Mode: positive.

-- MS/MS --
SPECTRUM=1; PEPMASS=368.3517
88.113, 5.45 C5H14N+
281.098, 4.18
281.191, 3.41
309.276, 75.29 C20H37O2+ (C3H9N lost)
333.277, 3.18
368.352, 100.00 C23H46NO2+ (precursor)
Interpretation: A weak lead: FA 18:1 ester of choline, C23H46NO2, [M]+. A better scan would help confirm this. Retention 2.8 min.

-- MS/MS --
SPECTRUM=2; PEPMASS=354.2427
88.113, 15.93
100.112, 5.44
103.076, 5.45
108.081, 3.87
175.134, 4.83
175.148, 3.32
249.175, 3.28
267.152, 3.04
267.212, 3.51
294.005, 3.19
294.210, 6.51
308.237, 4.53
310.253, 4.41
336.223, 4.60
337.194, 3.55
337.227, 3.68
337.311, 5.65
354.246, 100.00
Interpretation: Losses from the precursor: CO2 to 310.253, CH2O2 to 308.237. By mass alone: 108.081 C7H10N+, 103.076 C5H11O2+, 100.112 C6H14N+, 88.113 C5H14N+. Retention 2.9 min.

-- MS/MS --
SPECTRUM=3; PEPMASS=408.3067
81.020, 10.08
149.024, 36.60 C8H5O3+
150.088, 4.35
164.107, 5.72 C10H14NO+
167.034, 4.51 C8H7O4+
178.119, 5.16
192.135, 4.78
206.151, 8.42
220.171, 5.44 C14H22NO+
221.175, 54.88 C11H25O4+
222.182, 5.64
248.162, 5.32
250.178, 84.47 C15H24NO2+
266.173, 29.39
362.302, 16.47
391.286, 20.51 C24H39O4+ (NH3 lost)
406.291, 18.03
408.308, 100.00 C24H42NO4+ (precursor)
Interpretation: Ion formula probably C24H42NO4+. A better scan would help confirm this. Retention 3.0 min.

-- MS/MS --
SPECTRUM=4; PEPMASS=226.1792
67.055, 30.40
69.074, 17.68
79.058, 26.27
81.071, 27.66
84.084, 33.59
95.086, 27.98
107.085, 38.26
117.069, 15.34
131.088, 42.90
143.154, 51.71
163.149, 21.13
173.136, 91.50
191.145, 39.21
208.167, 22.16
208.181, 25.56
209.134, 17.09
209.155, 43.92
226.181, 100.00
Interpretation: Composition C13H24NO2+; not identified further. A better scan would help confirm this. Retention 3.0 min.

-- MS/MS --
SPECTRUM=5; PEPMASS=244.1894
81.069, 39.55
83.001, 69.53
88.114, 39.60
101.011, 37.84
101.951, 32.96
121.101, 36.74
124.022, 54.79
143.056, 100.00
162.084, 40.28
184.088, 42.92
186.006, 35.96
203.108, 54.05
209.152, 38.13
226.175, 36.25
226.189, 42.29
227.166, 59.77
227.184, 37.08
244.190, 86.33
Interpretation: Composition C13H26NO3+; not identified further. Some main peaks are unassigned, so the spectrum may be mixed. Retention 3.0 min.

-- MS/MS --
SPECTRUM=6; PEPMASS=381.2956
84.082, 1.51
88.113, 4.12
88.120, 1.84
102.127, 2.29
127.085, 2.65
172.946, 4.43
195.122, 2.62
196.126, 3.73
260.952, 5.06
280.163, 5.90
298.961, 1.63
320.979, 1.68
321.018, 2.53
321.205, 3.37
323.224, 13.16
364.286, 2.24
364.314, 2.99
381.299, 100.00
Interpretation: By mass alone: 102.127 C6H16N+, 88.113 C5H14N+, 84.082 C5H10N+. Retention 3.0 min.

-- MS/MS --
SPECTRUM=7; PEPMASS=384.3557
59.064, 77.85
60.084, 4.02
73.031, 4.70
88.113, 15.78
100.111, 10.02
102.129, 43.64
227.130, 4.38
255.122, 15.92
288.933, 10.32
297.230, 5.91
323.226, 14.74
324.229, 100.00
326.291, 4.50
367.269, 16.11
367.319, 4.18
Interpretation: By mass alone: 102.129 C6H16N+, 100.111 C6H14N+, 88.113 C5H14N+. Retention 3.0 min.

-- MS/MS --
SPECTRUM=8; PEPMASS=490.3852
83.087, 3.88 C6H11+
88.112, 2.52 C5H14N+
100.113, 51.61 C6H14N+
149.024, 2.46 C8H5O3+
405.245, 2.71
490.390, 100.00 C30H52NO4+ (precursor)
Interpretation: Likely formula C30H51NO4 ([M+H]+, ion C30H52NO4+). Retention 3.0 min.

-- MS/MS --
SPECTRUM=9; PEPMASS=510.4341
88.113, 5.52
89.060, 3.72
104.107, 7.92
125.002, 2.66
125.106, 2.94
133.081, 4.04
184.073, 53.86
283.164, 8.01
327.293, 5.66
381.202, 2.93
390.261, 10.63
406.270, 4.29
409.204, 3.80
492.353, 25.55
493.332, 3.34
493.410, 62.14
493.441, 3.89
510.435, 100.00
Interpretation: Losses from the precursor: NH3 to 493.410. By mass alone: 104.107 C5H14NO+, 89.060 C4H9O2+, 88.113 C5H14N+. Retention 3.0 min.

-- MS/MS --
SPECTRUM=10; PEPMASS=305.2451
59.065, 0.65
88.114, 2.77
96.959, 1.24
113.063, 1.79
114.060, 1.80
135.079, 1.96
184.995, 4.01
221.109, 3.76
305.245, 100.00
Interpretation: Composition C18H34NaO2+; not identified further. This ion alone may not settle the call. Retention 3.0 min.

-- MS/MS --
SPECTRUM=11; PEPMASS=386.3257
88.113, 24.29 C5H14N+
95.087, 37.17
121.101, 31.46 C9H13+
131.086, 59.76 C10H11+
145.102, 23.51 C11H13+
149.134, 23.27
163.148, 54.47 C12H19+
173.133, 59.13 C13H17+
175.146, 39.32
209.183, 30.85
226.179, 28.33 C13H24NO2+
228.196, 97.66 C13H26NO2+
244.193, 100.00 C13H26NO3+
325.335, 41.32
326.305, 53.30 C20H40NO2+ (C2H4O2 lost)
327.076, 27.08
368.335, 23.51
386.328, 43.25 C22H44NO4+ (precursor)
Interpretation: Ion formula probably C22H44NO4+. A better scan would help confirm this. Retention 3.1 min.

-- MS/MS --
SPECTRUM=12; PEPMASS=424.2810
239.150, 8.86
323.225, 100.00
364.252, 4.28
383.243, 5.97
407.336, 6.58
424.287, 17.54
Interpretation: Ion formula probably C22H43KNO4+. This ion alone may not settle the call. Retention 3.1 min.

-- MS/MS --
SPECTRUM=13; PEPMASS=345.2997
57.072, 4.48
81.072, 4.09
95.087, 6.30 C7H11+
253.253, 21.55 C17H33O+ (C3H8O3 lost)
271.264, 5.80 C17H35O2+ (C3H6O2 lost)
283.259, 5.26
285.101, 4.79
327.288, 100.00 C20H39O3+ (H2O lost)
328.081, 15.04
345.297, 29.25 C20H41O4+ (precursor)
Interpretation: A weak lead: MG 17:0, C20H40O4, [M+H]+. Retention 3.1 min.

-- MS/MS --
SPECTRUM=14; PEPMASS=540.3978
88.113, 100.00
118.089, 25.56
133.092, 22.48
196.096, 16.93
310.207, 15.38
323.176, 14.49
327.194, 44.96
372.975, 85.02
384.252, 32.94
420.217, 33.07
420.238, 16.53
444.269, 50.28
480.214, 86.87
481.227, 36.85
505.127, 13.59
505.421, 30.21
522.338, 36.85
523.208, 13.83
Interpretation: By mass alone: 88.113 C5H14N+. Retention 3.1 min.

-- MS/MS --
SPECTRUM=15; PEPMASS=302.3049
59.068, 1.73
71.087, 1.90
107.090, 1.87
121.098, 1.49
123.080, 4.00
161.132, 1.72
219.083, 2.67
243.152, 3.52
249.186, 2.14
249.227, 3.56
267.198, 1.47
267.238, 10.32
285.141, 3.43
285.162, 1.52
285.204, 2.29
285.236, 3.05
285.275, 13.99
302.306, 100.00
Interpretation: Ion formula probably C18H40NO2+. Retention 3.1 min.

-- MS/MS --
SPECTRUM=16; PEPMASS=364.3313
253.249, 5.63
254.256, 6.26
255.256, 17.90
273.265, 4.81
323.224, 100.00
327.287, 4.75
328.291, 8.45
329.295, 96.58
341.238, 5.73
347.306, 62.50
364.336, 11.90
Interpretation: Losses from the precursor: NH3 to 347.306, H2O + NH3 to 329.295. Retention 3.1 min.

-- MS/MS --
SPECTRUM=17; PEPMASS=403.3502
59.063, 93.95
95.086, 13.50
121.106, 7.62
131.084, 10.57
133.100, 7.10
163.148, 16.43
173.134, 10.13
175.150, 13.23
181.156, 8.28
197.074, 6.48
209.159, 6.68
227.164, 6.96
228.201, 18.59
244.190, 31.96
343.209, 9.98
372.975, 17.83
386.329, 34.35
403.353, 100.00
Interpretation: By mass alone: 163.148 C12H19+, 95.086 C7H11+. Retention 3.1 min.

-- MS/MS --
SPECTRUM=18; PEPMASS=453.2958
165.030, 5.23 C5H10O4P+
253.251, 5.18 C17H33O+
327.289, 100.00 C20H39O3+
435.288, 54.54 C22H44O6P+ (H2O lost)
453.293, 29.27 C22H46O7P+ (precursor)
Interpretation: Likely formula C22H45O7P ([M+H]+, ion C22H46O7P+). Retention 3.1 min.
Possible structures for C22H45O7P [M+H]+ (probability): CCCCCCCCCCCCCCCCC(=O)OCC(O)COP(=O)(OC)OC (in silico) (0.15); none of these (0.85)

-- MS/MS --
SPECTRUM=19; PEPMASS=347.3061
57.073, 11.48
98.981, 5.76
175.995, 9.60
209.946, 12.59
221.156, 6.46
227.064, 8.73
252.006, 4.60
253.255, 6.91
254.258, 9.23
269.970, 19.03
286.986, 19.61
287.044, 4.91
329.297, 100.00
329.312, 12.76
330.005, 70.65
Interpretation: Ion formula probably C20H44O2P+. Retention 3.2 min.

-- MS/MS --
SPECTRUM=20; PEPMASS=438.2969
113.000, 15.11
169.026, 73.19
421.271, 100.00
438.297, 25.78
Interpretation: Tentative formulas, best first: C21H45NO6P+ 0.81. Under C21H45NO6P+: assigned ions: 421.271 C21H42O6P+, 169.026 C4H10O5P+, 113.000 CH6O4P+. Losses from the precursor: NH3 to 421.271. Retention 3.2 min.

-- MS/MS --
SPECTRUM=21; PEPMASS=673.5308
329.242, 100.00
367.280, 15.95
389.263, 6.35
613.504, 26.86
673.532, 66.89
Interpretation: Tentative formulas, best first: C37H73N2O8+ 0.08. Retention 3.2 min.

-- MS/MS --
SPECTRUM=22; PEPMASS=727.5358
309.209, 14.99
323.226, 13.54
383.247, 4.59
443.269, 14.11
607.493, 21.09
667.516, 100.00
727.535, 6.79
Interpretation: Tentative formulas, best first: C40H76N2O7P+ 0.15. Losses from the precursor: C2H4O2 to 667.516. Retention 3.2 min.

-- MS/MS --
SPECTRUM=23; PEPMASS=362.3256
253.253, 22.25 C17H33O+
271.263, 5.93 C17H35O2+ (C3H9NO2 lost)
327.290, 100.00 C20H39O3+ (H2O + NH3 lost)
345.301, 57.71 C20H41O4+ (NH3 lost)
362.327, 15.32 C20H44NO4+ (precursor)
Interpretation: Likely the lipid MG 17:0 (C20H40O4, [M+NH4]+). Retention 3.2 min.

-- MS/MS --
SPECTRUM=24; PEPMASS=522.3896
88.112, 3.26 C5H14N+
102.129, 56.05 C6H16N+
132.139, 55.76 C7H18NO+
184.077, 3.46
481.203, 2.68
522.390, 100.00 C27H57NO6P+ (precursor)
Interpretation: Ion formula probably C27H57NO6P+. Retention 3.3 min.

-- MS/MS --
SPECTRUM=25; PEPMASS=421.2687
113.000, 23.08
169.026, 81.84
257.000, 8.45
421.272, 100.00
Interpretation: Tentative formulas, best first: C21H42O6P+ 0.16. Retention 3.4 min.

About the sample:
Run type: pooled QC
Dataset: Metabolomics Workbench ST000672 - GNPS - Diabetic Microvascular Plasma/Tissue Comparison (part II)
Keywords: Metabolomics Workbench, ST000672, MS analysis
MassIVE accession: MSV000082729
